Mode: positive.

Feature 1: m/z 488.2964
{158.084, 0.011}
{159.116, 0.009} [C12H15+]
{171.114, 0.006}
{199.148, 0.008} [C15H19+]
{209.130, 0.016}
{213.164, 0.013} [C16H21+]
{227.142, 0.017}
{319.241, 0.018}
{320.244, 0.009}
{337.251, 0.042}
{338.253, 0.014}
{395.254, 0.007}
{412.280, 0.045}
{413.267, 0.110}
{414.269, 0.027}
{430.292, 0.010}
{431.283, 0.009} [C26H39O5+ (loss of H4NNaO)]
{470.287, 0.097} [C26H41NNaO5+ (loss of H2O)]
{471.289, 0.029}
{474.259, 0.011}
{486.254, 0.028}
{488.296, 1.000} [C26H43NNaO6+ (precursor)]
Annotation?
Tentatively glycocholic acid, CC(CCC(=O)NCC(=O)O)C1CCC2C3C(O)CC4CC(O)CCC4(C)C3CC(O)C12C (C26H43NO6, [M+Na]+). Likely class: Steroids and steroid derivatives. Retention 273 s.
Chance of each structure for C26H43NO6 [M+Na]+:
- glycocholic acid, CC(CCC(=O)NCC(=O)O)C1CCC2C3C(O)CC4CC(O)CCC4(C)C3CC(O)C12C 0.62
- CC(CCC(=O)NCC(=O)O)C1CCC2C3(O)CCC4CC(O)CCC4(C)C3CC(O)C12C 0.04
- not listed 0.34

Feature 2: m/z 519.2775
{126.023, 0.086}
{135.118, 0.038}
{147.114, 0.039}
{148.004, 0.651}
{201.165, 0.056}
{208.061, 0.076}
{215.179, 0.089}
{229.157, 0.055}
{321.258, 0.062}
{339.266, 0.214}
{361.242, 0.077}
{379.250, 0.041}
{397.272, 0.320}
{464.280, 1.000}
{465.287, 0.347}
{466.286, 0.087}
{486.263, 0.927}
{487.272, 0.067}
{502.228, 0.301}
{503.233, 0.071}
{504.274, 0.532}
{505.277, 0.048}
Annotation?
Best ion formula, uncertain: C27H44NaO6S+. Another ion of the same compound would help confirm this. Much of the strong signal is not assigned to this ion. Retention 284 s.

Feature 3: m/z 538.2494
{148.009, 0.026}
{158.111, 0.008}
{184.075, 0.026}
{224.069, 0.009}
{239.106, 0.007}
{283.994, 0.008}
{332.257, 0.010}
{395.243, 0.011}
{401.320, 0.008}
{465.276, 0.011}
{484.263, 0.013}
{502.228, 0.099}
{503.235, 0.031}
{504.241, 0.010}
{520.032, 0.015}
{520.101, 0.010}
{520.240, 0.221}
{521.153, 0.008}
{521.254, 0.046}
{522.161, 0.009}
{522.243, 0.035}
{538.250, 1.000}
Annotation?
Mass differences fit H2O to 520.240, 2 H2O to 502.228. No confident formula. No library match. Retention 288 s.

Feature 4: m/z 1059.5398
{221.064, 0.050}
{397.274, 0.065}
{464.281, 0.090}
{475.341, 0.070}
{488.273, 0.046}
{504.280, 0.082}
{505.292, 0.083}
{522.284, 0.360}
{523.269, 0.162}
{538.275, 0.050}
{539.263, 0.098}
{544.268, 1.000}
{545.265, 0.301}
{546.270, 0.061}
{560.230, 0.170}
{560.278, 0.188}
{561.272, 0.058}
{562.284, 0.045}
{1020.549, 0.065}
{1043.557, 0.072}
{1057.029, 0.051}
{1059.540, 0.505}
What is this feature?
Best ion formula, uncertain: C52H89KN2NaO12S2+. Another ion of the same compound would help confirm this. Much of the strong signal is not assigned to this ion. Retention 291 s.

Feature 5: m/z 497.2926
{126.022, 0.467}
{135.118, 0.134} [C10H15+]
{147.117, 0.119} [C11H15+]
{149.133, 0.125} [C11H17+]
{159.119, 0.163} [C9H19S+]
{161.135, 0.173} [C9H21S+]
{187.148, 0.114} [C14H19+]
{189.165, 0.096} [C14H21+]
{201.163, 0.226} [C15H21+]
{203.140, 0.151}
{208.063, 0.312}
{211.149, 0.163}
{213.164, 0.116} [C16H21+]
{215.181, 0.287}
{229.159, 0.200} [C16H21O+]
{229.194, 0.112} [C17H25+]
{231.174, 0.134} [C16H23O+]
{243.211, 0.100} [C18H27+]
{321.257, 0.303}
{339.267, 0.516} [C24H35O+]
{354.174, 0.127}
{464.282, 1.000}
What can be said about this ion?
Ion C27H45O6S+, likely [M+H-2H2O]+ of C27H48O8S; structure open. Likely class: Steroids and steroid derivatives. A better scan would help confirm this. Retention 293 s.
Chance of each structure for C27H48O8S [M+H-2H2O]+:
- CC(COS(=O)(=O)O)C(O)CCC(C)C1CCC2C3C(O)CC4CC(O)CCC4(C)C3CC(O)C12C 0.04
- CC(CO)C(CCC(C)C1CCC2C3C(O)CC4CC(O)CCC4(C)C3CC(O)C12C)OS(=O)(=O)O (in silico) 0.03
- 5b-Cyprinol sulfate, CC(CCCC(CO)COS(=O)(=O)O)C1CCC2C3C(O)CC4CC(O)CCC4(C)C3CC(O)C12C 0.03
- not listed 0.90

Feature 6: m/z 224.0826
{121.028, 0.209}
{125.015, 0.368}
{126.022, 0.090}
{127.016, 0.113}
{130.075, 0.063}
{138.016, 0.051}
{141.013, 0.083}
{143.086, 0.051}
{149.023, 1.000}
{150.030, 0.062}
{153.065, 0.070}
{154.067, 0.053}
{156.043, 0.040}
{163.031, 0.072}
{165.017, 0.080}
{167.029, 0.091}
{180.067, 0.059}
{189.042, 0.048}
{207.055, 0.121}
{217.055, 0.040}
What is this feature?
Mass differences fit NH3 to 207.055. No confident formula. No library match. Retention 297 s.

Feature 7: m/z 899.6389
{304.192, 0.020}
{321.259, 0.024}
{339.269, 0.069} [C24H35O+]
{414.298, 1.000} [C26H40NO3+]
{415.300, 0.278}
{416.306, 0.038}
{432.308, 0.199} [C26H42NO4+]
{433.310, 0.069}
{450.320, 0.163} [C26H44NO5+]
{451.321, 0.024}
Identity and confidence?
Best ion formula, uncertain: C52H87N2O10+. A better scan would help confirm this. Retention 305 s.
Chance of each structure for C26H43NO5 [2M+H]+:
- glycodeoxycholic acid, CC(CCC(=O)NCC(=O)O)C1CCC2C3CCC4CC(O)CCC4(C)C3CC(O)C12C 0.25
- Glycoursodeoxycholic acid, CC(CCC(=O)NCC(=O)O)C1CCC2C3C(O)CC4CC(O)CCC4(C)C3CCC12C 0.21
- Glycohyodeoxycholic acid, CC(CCC(=O)NCC(=O)O)C1CCC2C3CC(O)C4CC(O)CCC4(C)C3CCC12C 0.03
- not listed 0.51

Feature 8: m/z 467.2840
{133.100, 0.134} [C10H13+]
{145.102, 0.163} [C11H13+]
{147.115, 0.191} [C11H15+]
{149.134, 0.122}
{159.118, 0.242} [C9H19S+]
{185.133, 0.130} [C14H17+]
{187.151, 0.153} [C11H23S+]
{201.163, 0.197} [C15H21+]
{211.144, 0.192}
{213.160, 0.237}
{215.179, 0.231} [C16H23+]
{227.179, 0.143} [C17H23+]
{229.158, 0.165} [C16H21O+]
{243.208, 0.176}
{255.212, 0.228}
{281.227, 0.199}
{321.257, 0.257}
{339.269, 0.549}
{351.303, 0.896}
{352.303, 0.225}
{414.297, 1.000}
{415.305, 0.316}
What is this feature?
Best ion formula, uncertain: C26H43O5S+. A better scan would help confirm this. Retention 306 s.

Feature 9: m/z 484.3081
{126.021, 1.000} [C2H8NO3S+]
{135.119, 0.331}
{147.121, 0.222} [C8H19S+]
{149.133, 0.341} [C11H17+]
{159.117, 0.268} [C12H15+]
{163.148, 0.252} [C12H19+]
{175.146, 0.249} [C13H19+]
{177.130, 0.199} [C9H21OS+]
{187.145, 0.238}
{189.161, 0.211}
{191.143, 0.161} [C13H19O+]
{201.164, 0.338} [C15H21+]
{213.157, 0.244}
{215.181, 0.257} [C13H27S+]
{227.179, 0.149} [C17H23+]
{243.215, 0.172} [C15H31S+]
{255.212, 0.149}
{323.269, 0.610}
{324.278, 0.179}
{341.283, 0.752} [C24H37O+]
{466.304, 0.456}
{467.312, 0.178}
Best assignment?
Tentatively Taurolithocholic acid, CC(CCC(=O)NCCS(=O)(=O)O)C1CCC2C3CCC4CC(O)CCC4(C)C3CCC12C (C26H45NO5S, [M+H]+). Likely class: Steroids and steroid derivatives. Retention 320 s.
Chance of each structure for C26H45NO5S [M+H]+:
- Taurolithocholic acid, CC(CCC(=O)NCCS(=O)(=O)O)C1CCC2C3CCC4CC(O)CCC4(C)C3CCC12C 0.55
- CC(CCC(=O)NCCS(=O)(=O)O)C1CCC2C3CCC4CC(O)CCC4(C)C3CC(C)C12 0.04
- not listed 0.41

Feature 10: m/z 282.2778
{96.087, 0.067}
{97.101, 0.072} [C7H13+]
{107.086, 0.052} [C8H11+]
{109.108, 0.054}
{121.098, 0.040}
{133.104, 0.048}
{135.083, 0.043}
{137.055, 0.038}
{144.142, 0.045}
{157.090, 0.056}
{161.138, 0.045}
{184.204, 0.040} [C12H26N+ (loss of C6H10O)]
{231.224, 0.046}
{252.269, 0.429} [C17H34N+ (loss of CH2O)]
{253.272, 0.127}
{254.239, 0.038}
{254.270, 0.038}
{262.243, 0.072}
{264.267, 0.343} [C18H34N+ (loss of H2O)]
{265.250, 0.047} [C18H33O+ (loss of NH3)]
{265.275, 0.074}
{282.279, 1.000} [C18H36NO+ (precursor)]
What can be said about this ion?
The ion is C18H36NO+. A better scan would help confirm this. Retention 324 s.

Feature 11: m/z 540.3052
{104.107, 0.355} [C5H14NO+]
{105.113, 0.037}
{131.089, 0.032}
{135.118, 0.034}
{146.981, 0.335}
{148.010, 0.031}
{159.116, 0.037}
{164.993, 0.036}
{184.073, 0.793}
{335.257, 0.190}
{336.257, 0.035}
{357.232, 0.031}
{437.212, 0.087}
{441.330, 0.254}
{442.333, 0.076}
{459.342, 0.269}
{460.349, 0.108}
{481.155, 0.058}
{481.229, 1.000} [C23H39NaO7P+ (loss of C3H9N)]
{482.233, 0.325}
{483.252, 0.034}
{540.306, 0.086} [C26H48NNaO7P+ (precursor)]
Which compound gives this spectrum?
Likely the lipid LPC 18:3 (C26H48NO7P, [M+Na]+). Retention 330 s.

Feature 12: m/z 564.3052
{104.108, 0.491} [C5H14NO+]
{145.107, 0.029}
{146.983, 0.276}
{164.986, 0.024}
{176.983, 0.037}
{184.070, 0.025}
{197.130, 0.031}
{221.018, 0.029}
{341.180, 0.034}
{359.191, 0.029}
{359.254, 0.085}
{360.267, 0.028}
{381.244, 0.079} [C25H33O3+]
{461.148, 0.030}
{461.209, 0.073}
{462.214, 0.035}
{505.077, 0.034}
{505.232, 1.000} [C25H39NaO7P+ (loss of C3H9N)]
{506.115, 0.024}
{506.229, 0.361} [C24H38NNaO7P+ (loss of C4H10)]
{507.228, 0.041}
{562.275, 0.031}
What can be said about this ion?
Likely the lipid LPC 20:5 (C28H48NO7P, [M+Na]+). Retention 332 s.

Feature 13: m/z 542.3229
{104.108, 0.197} [C5H14NO+]
{125.001, 0.046} [C2H6O4P+]
{146.978, 0.025}
{181.025, 0.020}
{184.073, 1.000} [C5H15NO4P+]
{185.078, 0.100}
{481.223, 0.025}
{542.315, 0.034}
Annotation?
Likely the lipid LPC 20:5 (C28H48NO7P, [M+H]+). Retention 335 s.

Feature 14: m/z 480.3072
{95.085, 0.060} [C7H11+]
{122.104, 0.033}
{124.981, 0.031}
{125.097, 0.035}
{135.115, 0.034}
{149.105, 0.033}
{155.008, 0.058}
{173.024, 0.046}
{177.163, 0.047} [C13H21+]
{184.077, 0.137} [C12H10NO+]
{195.144, 0.033}
{213.889, 0.030}
{247.243, 0.041} [C18H31+]
{254.993, 0.033}
{265.242, 0.088}
{308.297, 0.118} [C20H38NO+]
{309.300, 0.049}
{310.298, 0.038}
{313.275, 0.058} [C19H37O3+]
{339.288, 1.000} [C21H39O3+]
{340.290, 0.208}
{341.292, 0.077}
Annotation?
The ion is C23H47NO7P+. Likely class: Glycerophospholipids. A better scan would help confirm this. Retention 360 s.

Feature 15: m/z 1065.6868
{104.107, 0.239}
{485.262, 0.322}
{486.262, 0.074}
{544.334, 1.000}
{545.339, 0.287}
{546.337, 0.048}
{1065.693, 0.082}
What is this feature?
The ion is C52H104N2NaO14P2+. Much of the strong signal is not assigned to this ion. Retention 363 s.

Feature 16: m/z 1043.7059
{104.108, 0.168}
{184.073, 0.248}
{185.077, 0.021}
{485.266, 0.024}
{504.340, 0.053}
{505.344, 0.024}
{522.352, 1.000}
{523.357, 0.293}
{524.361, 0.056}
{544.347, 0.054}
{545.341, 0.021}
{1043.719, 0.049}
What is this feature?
The ion is C52H105N2O14P2+. Much of the strong signal is not assigned to this ion. Retention 363 s.

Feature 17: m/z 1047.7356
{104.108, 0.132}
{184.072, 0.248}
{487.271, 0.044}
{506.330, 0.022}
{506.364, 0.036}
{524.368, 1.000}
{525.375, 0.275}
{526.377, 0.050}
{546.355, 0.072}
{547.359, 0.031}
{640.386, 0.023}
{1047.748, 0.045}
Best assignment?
The ion is C52H109N2O14P2+. Much of the strong signal is not assigned to this ion. Retention 385 s.

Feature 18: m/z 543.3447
{104.108, 0.361} [C5H14NO+]
{146.982, 0.158}
{184.076, 0.066} [C12H10NO+]
{341.304, 0.177}
{443.246, 0.038}
{485.229, 0.032}
{485.271, 0.040}
{487.277, 1.000} [C20H44N2O9P+ (loss of C4H8)]
{488.279, 0.100}
Best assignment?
Tentatively the lipid LPS 18:0 (C24H48NO9P, [M+NH4]+). Another ion of the same compound would help confirm this. Retention 387 s.

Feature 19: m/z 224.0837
{105.027, 0.055}
{125.015, 1.000} [C7H6Cl+ (loss of C5H9NO)]
{127.009, 0.248}
{129.060, 0.079}
{151.015, 0.054}
{154.084, 0.063}
{163.029, 0.115}
{165.014, 0.131}
{167.010, 0.061}
{170.101, 0.067}
{179.066, 0.147}
{181.038, 0.198}
{181.065, 0.107}
{191.050, 0.063}
{207.058, 0.107} [C12H12ClO+ (loss of NH3)]
{210.063, 0.058}
What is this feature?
Tentatively Norketamine, NC1(c2ccccc2Cl)CCCCC1=O or a related isomer (C12H14ClNO, [M+H]+). Likely class: Benzene and substituted derivatives. Retention 404 s.
Chance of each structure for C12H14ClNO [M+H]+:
- Norketamine, NC1(c2ccccc2Cl)CCCCC1=O 0.34
- not listed 0.66

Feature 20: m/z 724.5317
{129.062, 0.052}
{131.087, 0.066}
{146.986, 0.096}
{149.102, 0.063}
{150.140, 0.054}
{175.149, 0.059} [C13H19+]
{184.073, 1.000} [C5H15NO4P+]
{185.079, 0.120} [C9H13O4+]
{186.079, 0.135}
{203.184, 0.092}
{331.221, 0.052}
{339.216, 0.064}
{361.269, 0.344}
{362.285, 0.117}
{364.258, 0.050} [C18H39NO4P+]
{542.500, 0.149}
{543.478, 0.095} [C36H63O3+]
{544.502, 0.134}
{666.475, 0.178}
{667.465, 0.088} [C38H68O7P+ (loss of C3H7N)]
{668.484, 0.072}
{722.540, 0.055}
Annotation?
Best ion formula, uncertain: C41H75NO7P+. Likely class: Glycerophospholipids. A better scan would help confirm this. Retention 424 s.

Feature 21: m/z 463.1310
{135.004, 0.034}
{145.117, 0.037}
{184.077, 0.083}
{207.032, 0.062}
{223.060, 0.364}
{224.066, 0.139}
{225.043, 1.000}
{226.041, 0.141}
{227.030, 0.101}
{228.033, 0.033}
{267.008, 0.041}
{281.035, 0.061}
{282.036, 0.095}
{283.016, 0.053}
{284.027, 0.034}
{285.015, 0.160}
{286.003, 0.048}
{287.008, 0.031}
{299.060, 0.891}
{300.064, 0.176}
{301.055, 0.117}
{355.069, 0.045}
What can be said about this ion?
Likely siloxane background ion. Retention 427 s.

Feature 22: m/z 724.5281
{105.072, 0.084}
{109.099, 0.047}
{133.098, 0.047}
{135.114, 0.054}
{146.978, 0.069}
{157.124, 0.044} [C9H17O2+]
{184.072, 1.000} [C5H15NO4P+]
{185.077, 0.247}
{185.127, 0.045}
{187.150, 0.053}
{189.150, 0.046} [C10H21O3+]
{203.184, 0.044}
{266.283, 0.059} [C18H36N+]
{279.268, 0.063} [C19H35O+]
{361.270, 0.267} [C23H37O3+]
{362.286, 0.071}
{364.266, 0.058}
{365.266, 0.053} [C22H37O4+]
{543.496, 0.050}
{545.451, 0.091}
{666.483, 0.054} [C38H69NO6P+ (loss of C3H6O)]
{721.564, 0.052}
Best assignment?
Best ion formula, uncertain: C41H75NO7P+. Likely class: Glycerophospholipids. Retention 447 s.

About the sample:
Source given for the study: animalia
MS platform: maXis
Preparation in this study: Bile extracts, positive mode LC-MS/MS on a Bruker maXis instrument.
Method: positive mode LC-MS/MS, maXis
Material: bile
Study: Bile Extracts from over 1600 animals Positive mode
